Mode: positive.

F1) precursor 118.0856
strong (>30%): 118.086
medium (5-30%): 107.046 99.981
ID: Tentative composition C5H12NO2+. A better scan would help confirm this. It comes off at 3.2 min.

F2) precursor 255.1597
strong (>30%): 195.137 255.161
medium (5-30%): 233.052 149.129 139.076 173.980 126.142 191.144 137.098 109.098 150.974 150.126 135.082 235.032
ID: Likely formula C14H22O4 ([M+H]+, ion C14H23O4+). A better scan would help confirm this. Confidence 0.85. It comes off at 3.4 min.
Annotated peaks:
  255.161 precursor
  195.137 C12H19O2+
  191.144 C13H19O+
  139.076 C8H11O2+

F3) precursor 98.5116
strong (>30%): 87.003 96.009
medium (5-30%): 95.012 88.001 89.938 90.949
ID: Unknown. It comes off at 4.3 min.

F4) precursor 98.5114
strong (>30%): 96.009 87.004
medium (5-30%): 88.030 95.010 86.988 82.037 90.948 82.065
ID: No annotation. It comes off at 4.5 min.

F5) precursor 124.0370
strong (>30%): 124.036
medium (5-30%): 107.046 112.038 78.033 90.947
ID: Tentative composition C4H7NNaO2+. It comes off at 5.9 min.

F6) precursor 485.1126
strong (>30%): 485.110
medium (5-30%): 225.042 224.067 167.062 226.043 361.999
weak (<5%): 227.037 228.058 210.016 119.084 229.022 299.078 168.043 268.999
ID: Tentative composition C23H21F3N2NaO3S+. This ion alone may not settle the call. Confidence 0.77. It comes off at 6.1 min.
Annotated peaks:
  485.110 precursor
  228.058 C12H9F2NNa+
  119.084 C9H11+

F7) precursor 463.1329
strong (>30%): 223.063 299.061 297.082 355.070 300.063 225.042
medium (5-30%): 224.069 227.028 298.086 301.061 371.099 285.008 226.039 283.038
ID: Tentative composition C23H22F3N2O3S+. A better scan would help confirm this. Confidence 0.76. It comes off at 6.1 min.
Annotated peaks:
  285.008 C12H6F3NO2S+•

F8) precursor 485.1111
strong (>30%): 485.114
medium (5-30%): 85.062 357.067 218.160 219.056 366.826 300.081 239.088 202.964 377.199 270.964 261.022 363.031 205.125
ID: Tentative composition C23H21F3N2NaO3S+. This ion alone may not settle the call. Confidence 0.78. It comes off at 6.1 min.

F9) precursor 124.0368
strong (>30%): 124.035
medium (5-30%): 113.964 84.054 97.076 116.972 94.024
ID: Tentative composition C4H7NNaO2+. A better scan would help confirm this. It comes off at 6.5 min.

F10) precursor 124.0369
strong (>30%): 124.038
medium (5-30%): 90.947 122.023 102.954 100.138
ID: Tentative composition C4H7NNaO2+. A better scan would help confirm this. It comes off at 6.6 min.

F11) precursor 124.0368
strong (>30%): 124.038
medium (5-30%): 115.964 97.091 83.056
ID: Tentative composition C4H7NNaO2+. A better scan would help confirm this. It comes off at 6.6 min.

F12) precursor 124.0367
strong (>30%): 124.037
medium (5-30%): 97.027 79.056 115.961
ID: Tentative composition C4H7NNaO2+. It comes off at 6.6 min.

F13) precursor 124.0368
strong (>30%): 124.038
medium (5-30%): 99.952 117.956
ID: Tentative composition C4H7NNaO2+. A better scan would help confirm this. It comes off at 6.6 min.

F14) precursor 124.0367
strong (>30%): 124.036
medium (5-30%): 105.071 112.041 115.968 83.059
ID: Tentative composition C4H7NNaO2+. A better scan would help confirm this. It comes off at 6.6 min.

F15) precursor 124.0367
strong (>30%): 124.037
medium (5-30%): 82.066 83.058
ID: Tentative composition C4H7NNaO2+. A better scan would help confirm this. It comes off at 6.7 min.

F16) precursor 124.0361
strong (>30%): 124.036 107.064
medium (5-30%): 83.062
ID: Tentative composition C4H7NNaO2+. A better scan would help confirm this. It comes off at 6.7 min.

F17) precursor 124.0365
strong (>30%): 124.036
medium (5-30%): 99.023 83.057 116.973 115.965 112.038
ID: Tentative composition C4H7NNaO2+. A better scan would help confirm this. It comes off at 6.8 min.

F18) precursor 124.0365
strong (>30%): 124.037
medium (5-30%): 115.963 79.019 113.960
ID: Tentative composition C4H7NNaO2+. A better scan would help confirm this. It comes off at 6.8 min.

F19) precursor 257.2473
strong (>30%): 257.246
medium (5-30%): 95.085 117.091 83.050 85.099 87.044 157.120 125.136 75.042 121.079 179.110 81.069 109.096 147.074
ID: Likely formula C16H32O2 ([M+H]+, ion C16H33O2+). It comes off at 6.8 min.

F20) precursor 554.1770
strong (>30%): 223.064 355.074 226.044 225.045 371.103 299.065 285.010
medium (5-30%): 372.101 359.020 266.999 357.073 224.060 227.022 300.057
ID: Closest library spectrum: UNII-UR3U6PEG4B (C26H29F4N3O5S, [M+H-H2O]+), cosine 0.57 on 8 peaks; too weak to name it. It comes off at 6.9 min.

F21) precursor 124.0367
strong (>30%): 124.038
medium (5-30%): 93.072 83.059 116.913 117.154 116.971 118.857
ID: Tentative composition C4H7NNaO2+. A better scan would help confirm this. It comes off at 7.0 min.

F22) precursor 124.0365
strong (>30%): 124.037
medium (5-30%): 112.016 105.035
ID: Tentative composition C4H7NNaO2+. A better scan would help confirm this. It comes off at 7.0 min.

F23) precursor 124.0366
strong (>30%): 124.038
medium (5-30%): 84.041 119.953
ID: Tentative composition C4H7NNaO2+. A better scan would help confirm this. It comes off at 7.1 min.

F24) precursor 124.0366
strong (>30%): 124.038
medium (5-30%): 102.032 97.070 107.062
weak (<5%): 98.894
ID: Tentative composition C4H7NNaO2+. A better scan would help confirm this. It comes off at 7.1 min.

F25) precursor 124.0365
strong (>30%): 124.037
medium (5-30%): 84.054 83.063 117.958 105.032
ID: Tentative composition C4H7NNaO2+. A better scan would help confirm this. It comes off at 7.1 min.

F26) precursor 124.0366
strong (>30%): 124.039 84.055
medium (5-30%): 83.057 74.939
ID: Tentative composition C4H7NNaO2+. A better scan would help confirm this. It comes off at 7.1 min.

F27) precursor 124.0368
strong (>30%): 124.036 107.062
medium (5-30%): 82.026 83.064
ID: Tentative composition C4H7NNaO2+. It comes off at 7.1 min.

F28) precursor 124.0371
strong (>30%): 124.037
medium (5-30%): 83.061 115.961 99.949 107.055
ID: Tentative composition C4H7NNaO2+. A better scan would help confirm this. It comes off at 7.1 min.

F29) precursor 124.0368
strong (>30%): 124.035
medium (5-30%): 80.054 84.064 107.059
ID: Tentative composition C4H7NNaO2+. A better scan would help confirm this. It comes off at 7.2 min.

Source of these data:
Sample metadata: blank injection
